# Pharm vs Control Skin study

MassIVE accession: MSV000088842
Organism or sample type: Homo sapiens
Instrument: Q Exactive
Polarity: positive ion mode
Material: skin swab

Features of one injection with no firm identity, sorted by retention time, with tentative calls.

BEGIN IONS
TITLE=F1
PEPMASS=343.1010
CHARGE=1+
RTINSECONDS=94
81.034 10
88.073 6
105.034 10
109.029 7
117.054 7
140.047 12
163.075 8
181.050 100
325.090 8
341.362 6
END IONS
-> Ranked ion formulas (unconfirmed): C13H20NaO9+ (score 0.51, explains 79%); C19H19O4S+ (score 0.11, explains 79%). Top candidate: [M+Na]+ of C13H20O9. Under C13H20NaO9+: main product ions: 325.090 C13H18NaO8+, 181.050 C9H9O4+, 163.075 C10H11O2+, 109.029 C6H5O2+, 105.034 C7H5O+, 81.034 C5H5O+. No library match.

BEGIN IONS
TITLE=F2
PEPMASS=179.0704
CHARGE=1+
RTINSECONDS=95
55.019 7 C3H3O+
71.049 5 C4H7O+
91.054 7 C7H7+ loss of C3H4O3
105.071 8 C8H9+ loss of C2H2O3
109.065 5 C7H9O+ loss of C3H2O2
119.049 34 C8H7O+ loss of C2H4O2
119.086 10
121.065 5 C8H9O+ loss of C2H2O2
133.065 8 C9H9O+ loss of CH2O2
133.102 19
137.060 5 C8H9O2+ loss of C2H2O
137.096 5
147.044 100 C9H7O2+ loss of CH4O
161.060 11 C10H9O2+ loss of H2O
161.097 11
179.071 16 precursor
END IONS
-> Tentatively Methyl 4-hydroxycinnamate, COC(=O)C=Cc1ccc(O)cc1 or a related isomer (C10H10O3, [M+H]+).
Ranked candidates for C10H10O3 [M+H]+: Methyl 4-hydroxycinnamate, COC(=O)C=Cc1ccc(O)cc1 0.38; Coniferyl aldehyde, COc1cc(C=CC=O)ccc1O 0.07; none of these 0.55

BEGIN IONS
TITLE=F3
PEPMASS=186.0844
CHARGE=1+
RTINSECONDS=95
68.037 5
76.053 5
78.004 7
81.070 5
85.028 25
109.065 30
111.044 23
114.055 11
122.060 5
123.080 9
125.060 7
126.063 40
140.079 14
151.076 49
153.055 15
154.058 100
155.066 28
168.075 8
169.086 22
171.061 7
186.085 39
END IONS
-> Composition C9H13O4+; not identified further. What was isolated is the M+1 isotope of that ion.

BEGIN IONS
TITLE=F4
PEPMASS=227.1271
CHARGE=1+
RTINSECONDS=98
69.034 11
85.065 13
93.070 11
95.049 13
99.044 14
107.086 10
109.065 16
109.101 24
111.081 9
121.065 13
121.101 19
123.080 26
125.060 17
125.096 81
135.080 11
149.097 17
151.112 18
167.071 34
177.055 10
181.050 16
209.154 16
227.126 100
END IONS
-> Low-mass fragments fit 167.071 C9H11O3+, 151.112 C10H15O+, 149.097 C10H13O+, 135.080 C9H11O+, 125.096 C8H13O+, 125.060 C7H9O2+, 123.080 C8H11O+, 121.101 C9H13+, 121.065 C8H9O+, 111.081 C7H11O+, 109.101 C8H13+, 109.065 C7H9O+, 107.086 C8H11+, 99.044 C5H7O2+, 95.049 C6H7O+, 93.070 C7H9+, 85.065 C5H9O+, 69.034 C4H5O+. No formula scored well. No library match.

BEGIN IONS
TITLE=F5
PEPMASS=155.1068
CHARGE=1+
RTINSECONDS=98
67.055 45 C5H7+ loss of C4H8O2
69.034 12 C4H5O+ loss of C5H10O
69.070 11 C5H9+ loss of C4H6O2
71.049 30 C4H7O+ loss of C5H8O
77.996 15
81.070 30 C6H9+ loss of C3H6O2
85.065 22 C5H9O+ loss of C4H6O
93.070 21 C7H9+ loss of C2H6O2
95.049 100 C6H7O+ loss of C3H8O
95.086 44 C7H11+ loss of C2H4O2
97.065 58 C6H9O+ loss of C3H6O
99.044 49 C5H7O2+ loss of C4H8
109.029 13
109.065 42 C7H9O+ loss of C2H6O
109.102 38 C8H13+ loss of CH2O2
111.081 12 C7H11O+ loss of C2H4O
123.044 16
127.039 51
137.060 21
137.096 19 C9H13O+ loss of H2O
140.047 40
155.107 44 precursor
END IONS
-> C9H15O2+; most likely C9H14O2 as [M+H]+. No structure assigned.

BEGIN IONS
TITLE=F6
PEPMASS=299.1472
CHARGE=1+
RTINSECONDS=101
50.939 5
55.018 6 C3H3O+
78.006 10
97.029 6 C5H5O2+
164.007 6
251.126 11 C12H20NaO4+ loss of CH4O2
263.094 9
281.137 14 C13H22NaO5+ loss of H2O
299.146 100 precursor
END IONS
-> Ion formula probably C13H24NaO6+. A better scan would help confirm this.

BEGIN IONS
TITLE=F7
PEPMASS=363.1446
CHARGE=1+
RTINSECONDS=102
78.004 10
89.065 5
123.044 7 C7H7O2+
167.071 100 C9H11O3+
181.050 9 C9H9O4+
273.120 4
312.009 14
312.046 7
END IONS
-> Ion formula probably C19H23O7+.

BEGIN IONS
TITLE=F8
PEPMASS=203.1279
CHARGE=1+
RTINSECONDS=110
55.055 5 C4H7+
81.070 5 C6H9+
83.086 6 C6H11+
93.070 18 C7H9+
107.086 9 C8H11+ loss of C2H8O4
111.081 23 C7H11O+ loss of C3H8O3
121.065 6 C8H9O+ loss of C2H10O3
139.076 100 C8H11O2+ loss of C2H8O2
149.096 4 C10H13O+ loss of 3 H2O
167.071 28
END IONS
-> Tentatively Sebacic acid, O=C(O)CCCCCCCCC(=O)O or a related isomer (C10H18O4, [M+H]+).
Ranked candidates for C10H18O4 [M+H]+: Sebacic acid, O=C(O)CCCCCCCCC(=O)O 0.44; none of these 0.56

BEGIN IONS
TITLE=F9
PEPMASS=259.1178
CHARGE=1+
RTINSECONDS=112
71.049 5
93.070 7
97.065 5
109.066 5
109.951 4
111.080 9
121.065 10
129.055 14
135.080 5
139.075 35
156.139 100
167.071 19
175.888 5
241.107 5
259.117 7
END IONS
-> Ion formula probably C12H19O6+. This ion alone may not settle the call. Some main peaks are unassigned, so the spectrum may be mixed.

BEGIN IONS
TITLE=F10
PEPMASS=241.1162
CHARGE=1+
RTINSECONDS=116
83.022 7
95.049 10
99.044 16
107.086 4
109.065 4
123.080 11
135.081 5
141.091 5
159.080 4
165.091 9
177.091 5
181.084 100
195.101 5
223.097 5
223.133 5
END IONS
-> Low-mass fragments fit 123.080 C8H11O+, 99.044 C5H7O2+. No formula scored well. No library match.

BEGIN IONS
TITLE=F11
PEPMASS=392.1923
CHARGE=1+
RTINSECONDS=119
85.029 5 C4H5O2+
107.049 13 C7H7O+
127.170 6
135.081 12 C9H11O+
145.830 6
149.023 8 C8H5O3+
163.075 42 C10H11O2+
167.071 70 C9H11O3+
195.101 36 C11H15O3+
213.112 100 C11H17O4+
322.900 6
END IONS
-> Tentatively Dihydrosyringin, COc1cc(CCCO)cc(OC)c1OC1OC(CO)C(O)C(O)C1O or a related isomer (C17H26O9, [M+NH4]+). Likely class: Organooxygen compounds.
Ranked candidates for C17H26O9 [M+NH4]+: Dihydrosyringin, COc1cc(CCCO)cc(OC)c1OC1OC(CO)C(O)C(O)C1O 0.60; none of these 0.40

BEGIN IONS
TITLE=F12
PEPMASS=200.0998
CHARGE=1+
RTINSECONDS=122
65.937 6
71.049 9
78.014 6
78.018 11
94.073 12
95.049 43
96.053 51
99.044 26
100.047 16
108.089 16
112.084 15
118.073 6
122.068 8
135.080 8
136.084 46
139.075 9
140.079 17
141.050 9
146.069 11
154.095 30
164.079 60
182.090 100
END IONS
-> Ion formula probably C10H15O4+. What was isolated is the M+1 isotope of that ion.

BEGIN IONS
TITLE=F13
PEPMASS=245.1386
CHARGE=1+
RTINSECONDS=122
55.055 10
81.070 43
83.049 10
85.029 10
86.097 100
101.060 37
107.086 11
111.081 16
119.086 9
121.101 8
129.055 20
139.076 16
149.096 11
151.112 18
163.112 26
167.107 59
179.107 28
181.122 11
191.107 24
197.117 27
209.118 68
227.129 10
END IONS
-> Precursor loses H2O to 227.129, 2 H2O to 209.118, 3 H2O to 191.107, CH2O2 + H2O to 181.122. Low-mass fragments fit 151.112 C10H15O+, 139.076 C8H11O2+, 129.055 C6H9O3+, 121.101 C9H13+, 111.081 C7H11O+, 107.086 C8H11+, 101.060 C5H9O2+, 86.097 C5H12N+, 85.029 C4H5O2+, 83.049 C5H7O+, 81.070 C6H9+. Commonly read as 86.097 (leucine or isoleucine immonium), though other structures fit. No formula scored well. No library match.

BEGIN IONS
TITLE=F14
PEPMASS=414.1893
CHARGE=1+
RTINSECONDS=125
86.097 23 C5H12N+
104.107 81 C5H14NO+
184.074 100 C5H15NO4P+
315.680 7
414.189 17 precursor
END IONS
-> A weak lead: LPC 8:1;O2, C16H32NO9P, [M+H]+.

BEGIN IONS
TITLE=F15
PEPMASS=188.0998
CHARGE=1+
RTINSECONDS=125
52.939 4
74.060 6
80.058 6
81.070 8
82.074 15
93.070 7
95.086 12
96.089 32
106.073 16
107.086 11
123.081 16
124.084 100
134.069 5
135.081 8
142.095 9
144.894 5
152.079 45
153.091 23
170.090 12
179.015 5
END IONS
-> Composition C9H15O4+; not identified further. What was isolated is the M+1 isotope of that ion.

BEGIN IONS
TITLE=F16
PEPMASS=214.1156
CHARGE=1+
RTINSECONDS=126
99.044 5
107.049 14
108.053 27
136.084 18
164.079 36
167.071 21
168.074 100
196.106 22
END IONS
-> Composition C11H17O4+; not identified further. What was isolated is the M+1 isotope of that ion.

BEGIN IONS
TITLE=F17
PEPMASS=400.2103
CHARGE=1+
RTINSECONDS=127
72.974 5
86.097 16 C5H12N+
104.107 100 C5H14NO+
126.140 5
134.007 6
184.074 89 C5H15NO4P+
400.209 16 precursor
END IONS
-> A weak lead: LPC 8:0;O, C16H34NO8P, [M+H]+.

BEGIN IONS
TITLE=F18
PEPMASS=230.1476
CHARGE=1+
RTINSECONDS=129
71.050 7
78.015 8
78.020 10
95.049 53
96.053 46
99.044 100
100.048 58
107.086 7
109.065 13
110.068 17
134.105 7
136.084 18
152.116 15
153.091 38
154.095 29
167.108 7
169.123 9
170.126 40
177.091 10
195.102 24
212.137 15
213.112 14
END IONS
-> C12H21O4+; most likely C12H20O4 as [M+H]+. No structure assigned. What was isolated is the M+1 isotope of that ion.

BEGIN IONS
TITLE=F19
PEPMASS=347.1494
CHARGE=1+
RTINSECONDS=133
185.081 11 C9H13O4+
211.076 100 C14H11O2+
225.092 15 C15H13O2+
251.107 10 C17H15O2+ loss of C2H8O4
253.087 13 C16H13O3+ loss of C3H10O3
257.097 6 C19H13O+ loss of H10O5
269.118 5 C17H17O3+ loss of C2H6O3
275.107 12 C19H15O2+ loss of H8O4
293.119 5
311.129 5 C19H19O4+ loss of 2 H2O
END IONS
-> Tentatively Oc1ccc2cc1-c1cc(ccc1O)CC(O)C(O)CC(O)C(O)C2 or a related isomer (C19H22O6, [M+H]+).
Ranked candidates for C19H22O6 [M+H]+: Oc1ccc2cc1-c1cc(ccc1O)CC(O)C(O)CC(O)C(O)C2 0.35; Oc1ccc2cc1-c1cc(ccc1O)CC(O)C(O)C(O)CC(O)C2 0.11; none of these 0.54

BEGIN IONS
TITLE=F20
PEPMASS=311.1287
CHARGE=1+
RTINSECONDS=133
73.029 7 C3H5O2+
89.060 11
211.076 100 C14H11O2+
225.092 7 C15H13O2+ loss of C4H6O2
253.086 17 C16H13O3+ loss of C3H6O
275.107 5 C19H15O2+ loss of 2 H2O
293.148 5
END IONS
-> C19H19O4+; most likely C19H18O4 as [M+H]+. No structure assigned.
Ranked candidates for C19H18O4 [M+H]+: O=C1CCc2ccc(O)c(c2)-c2cc(ccc2O)CCC(=O)C1 (in silico) 0.11; O=C1C=CC(O)Cc2ccc(O)c(c2)-c2cc(ccc2O)CC1 0.06; none of these 0.83

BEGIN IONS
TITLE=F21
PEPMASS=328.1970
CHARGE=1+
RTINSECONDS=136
73.029 70 C3H5O2+
89.060 100 C4H9O2+
133.086 52 C6H13O3+
177.112 14 C8H17O4+
205.107 4
283.175 42 C12H27O7+ loss of CH3NO
311.170 7 C13H27O8+ loss of NH3
END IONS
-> Likely O=COCCOCCOCCOCCOCCOCCO (C13H26O8, [M+NH4]+).
Ranked candidates for C13H26O8 [M+NH4]+: O=COCCOCCOCCOCCOCCOCCO 0.75; none of these 0.25

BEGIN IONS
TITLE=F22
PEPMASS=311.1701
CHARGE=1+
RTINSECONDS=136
73.029 74 C3H5O2+
89.060 100 C4H9O2+
99.044 5 C5H7O2+
123.081 5 C8H11O+
133.086 43 C6H13O3+
177.113 6 C8H17O4+
211.076 31
225.092 5
253.086 6
283.176 9 C12H27O7+ loss of CO
293.147 6
END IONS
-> [M+H]+ of C13H26O8; best candidate, uncertain: O=COCCOCCOCCOCCOCCOCCO. Likely class: Carboxylic acids and derivatives.
Ranked candidates for C13H26O8 [M+H]+: O=COCCOCCOCCOCCOCCOCCO 0.68; O=C(O)CCOCCOCCOCCOCCOCCO 0.03; none of these 0.29
